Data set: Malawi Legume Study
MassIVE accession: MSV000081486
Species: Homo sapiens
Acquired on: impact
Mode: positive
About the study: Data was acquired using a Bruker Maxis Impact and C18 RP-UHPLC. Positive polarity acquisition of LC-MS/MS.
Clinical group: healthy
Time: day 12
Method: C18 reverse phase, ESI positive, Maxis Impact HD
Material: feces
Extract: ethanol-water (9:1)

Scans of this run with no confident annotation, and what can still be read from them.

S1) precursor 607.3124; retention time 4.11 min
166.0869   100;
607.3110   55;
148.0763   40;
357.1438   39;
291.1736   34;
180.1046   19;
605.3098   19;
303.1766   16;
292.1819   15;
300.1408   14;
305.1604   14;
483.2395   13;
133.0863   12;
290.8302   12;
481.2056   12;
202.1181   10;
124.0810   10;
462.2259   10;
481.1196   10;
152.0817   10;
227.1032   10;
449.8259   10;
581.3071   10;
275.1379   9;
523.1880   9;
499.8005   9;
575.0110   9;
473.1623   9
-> Best ion formula, uncertain: C33H43N4O7+. Likely class: Tetrapyrroles and derivatives. This scan alone may not settle the call. Confidence 0.83.
Fragment ions: 607.3110 C33H43N4O7+ (precursor); 483.2395 C28H35O7+; 481.2056 C25H29N4O6+; 357.1438 C19H21N2O5+; 303.1766 C22H23O+; 300.1408 C21H18NO+; 292.1819 C19H22N3+; 291.1736 C21H23O+; 275.1379 C15H19N2O3+; 227.1032 C10H15N2O4+; 202.1181 C8H16N3O3+; 166.0869 C9H12NO2+; 152.0817 C7H10N3O+; 148.0763 C9H10NO+

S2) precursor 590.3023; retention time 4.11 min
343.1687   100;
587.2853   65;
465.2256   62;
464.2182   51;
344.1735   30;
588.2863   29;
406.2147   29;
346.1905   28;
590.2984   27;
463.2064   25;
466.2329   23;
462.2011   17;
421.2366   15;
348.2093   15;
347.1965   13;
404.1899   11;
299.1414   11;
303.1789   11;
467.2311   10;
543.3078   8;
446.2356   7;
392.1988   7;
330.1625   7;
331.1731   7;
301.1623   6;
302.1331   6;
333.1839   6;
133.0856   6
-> Tentatively C=CC1=C(C)C(CC2=NC(=Cc3[nH]c(CC4NC(=O)C(C)=C4CC)c(C)c3CCC(=O)O)C(CCC(=O)O)=C2C)NC1=O (C33H40N4O6, [M+H]+). The selected precursor is its M+1 isotope peak. Confidence 0.51.

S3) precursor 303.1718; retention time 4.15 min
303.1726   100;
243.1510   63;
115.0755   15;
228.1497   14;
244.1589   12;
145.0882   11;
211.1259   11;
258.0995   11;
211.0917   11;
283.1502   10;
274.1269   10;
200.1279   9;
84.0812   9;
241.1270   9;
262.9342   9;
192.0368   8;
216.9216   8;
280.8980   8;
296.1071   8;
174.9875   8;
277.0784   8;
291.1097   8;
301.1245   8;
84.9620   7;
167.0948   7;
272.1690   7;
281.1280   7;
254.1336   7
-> Composition C17H23N2O3+; not identified further. This scan alone may not settle the call.

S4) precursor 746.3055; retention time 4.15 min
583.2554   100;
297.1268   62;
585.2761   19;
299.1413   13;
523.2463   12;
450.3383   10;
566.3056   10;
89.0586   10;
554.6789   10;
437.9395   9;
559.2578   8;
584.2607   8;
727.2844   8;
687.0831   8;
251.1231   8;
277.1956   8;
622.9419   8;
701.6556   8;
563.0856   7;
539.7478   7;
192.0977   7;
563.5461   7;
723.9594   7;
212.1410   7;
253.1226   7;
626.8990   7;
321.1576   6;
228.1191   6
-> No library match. Candidate ion formulas, none certain: C37H48NO15+ (69% of fragment height). Fragments with one fitting formula: 89.0586 C4H9O2+.

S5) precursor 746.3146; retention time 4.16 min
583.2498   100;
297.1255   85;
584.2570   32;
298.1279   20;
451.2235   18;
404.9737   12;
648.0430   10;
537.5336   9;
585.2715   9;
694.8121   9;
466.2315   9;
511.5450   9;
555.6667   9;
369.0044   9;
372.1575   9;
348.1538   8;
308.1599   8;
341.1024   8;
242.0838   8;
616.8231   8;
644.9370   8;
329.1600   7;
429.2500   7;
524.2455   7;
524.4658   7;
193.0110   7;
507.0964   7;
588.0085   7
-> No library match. Candidate ion formulas, none certain: C41H48NO12+ (73% of fragment height).

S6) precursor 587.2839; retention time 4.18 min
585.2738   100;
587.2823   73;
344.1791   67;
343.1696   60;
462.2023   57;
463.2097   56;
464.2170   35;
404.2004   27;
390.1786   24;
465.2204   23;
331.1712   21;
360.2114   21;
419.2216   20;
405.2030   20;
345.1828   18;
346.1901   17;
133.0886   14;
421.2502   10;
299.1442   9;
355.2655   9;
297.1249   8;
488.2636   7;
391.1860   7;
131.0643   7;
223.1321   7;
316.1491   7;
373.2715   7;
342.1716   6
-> C33H39N4O6+; most likely C33H38N4O6 as [M+H]+. No structure assigned. Likely class: Tetrapyrroles and derivatives. This scan alone may not settle the call. Confidence 0.91.
Fragment ions: 587.2823 C33H39N4O6+ (precursor); 465.2204 C30H29N2O3+; 464.2170 C26H30N3O5+; 463.2097 C28H31O6+; 462.2023 C26H28N3O5+; 404.2004 C29H26NO+; 391.1860 C20H27N2O6+; 360.2114 C16H30N3O6+; 346.1901 C22H24N3O+; 344.1791 C15H26N3O6+; 343.1696 C24H23O2+; 342.1716 C20H24NO4+; 331.1712 C23H23O2+; 316.1491 C13H22N3O6+; 299.1442 C22H19O+; 297.1249 C17H17N2O3+; 223.1321 C13H19O3+
Structure candidates for C33H38N4O6 [M+H]+, most likely first: C=CC1=C(C)C(Cc2[nH]c(C=c3[nH]c(=CC4=NC(=O)C(C)C4=CC)c(C)c3CCC(=O)O)c(CCC(=O)O)c2C)NC1=O 0.42; other 0.58

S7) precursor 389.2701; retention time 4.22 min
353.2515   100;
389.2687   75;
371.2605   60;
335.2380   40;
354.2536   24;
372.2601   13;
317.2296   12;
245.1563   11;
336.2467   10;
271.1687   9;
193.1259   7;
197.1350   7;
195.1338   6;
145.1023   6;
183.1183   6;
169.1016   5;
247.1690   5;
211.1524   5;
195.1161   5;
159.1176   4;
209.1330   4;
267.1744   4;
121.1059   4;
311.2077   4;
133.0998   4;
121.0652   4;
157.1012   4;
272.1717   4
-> Composition C24H37O4+; not identified further.

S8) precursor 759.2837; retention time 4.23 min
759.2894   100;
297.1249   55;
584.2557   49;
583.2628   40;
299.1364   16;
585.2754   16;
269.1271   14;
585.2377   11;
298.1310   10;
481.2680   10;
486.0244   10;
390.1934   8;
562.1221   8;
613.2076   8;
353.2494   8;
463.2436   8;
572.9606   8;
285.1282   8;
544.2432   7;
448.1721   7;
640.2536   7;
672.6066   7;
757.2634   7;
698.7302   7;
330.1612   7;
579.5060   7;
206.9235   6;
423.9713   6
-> C39H43N4O12+; most likely C39H42N4O12 as [M+H]+. No structure assigned. This scan alone may not settle the call. Confidence 0.72.
Fragment ions: 759.2894 C39H43N4O12+ (precursor); 584.2557 C37H34N3O4+; 390.1934 C21H28NO6+; 353.2494 C24H33O2+; 330.1612 C21H20N3O+; 299.1364 C12H19N4O5+; 297.1249 C17H17N2O3+; 269.1271 C16H17N2O2+
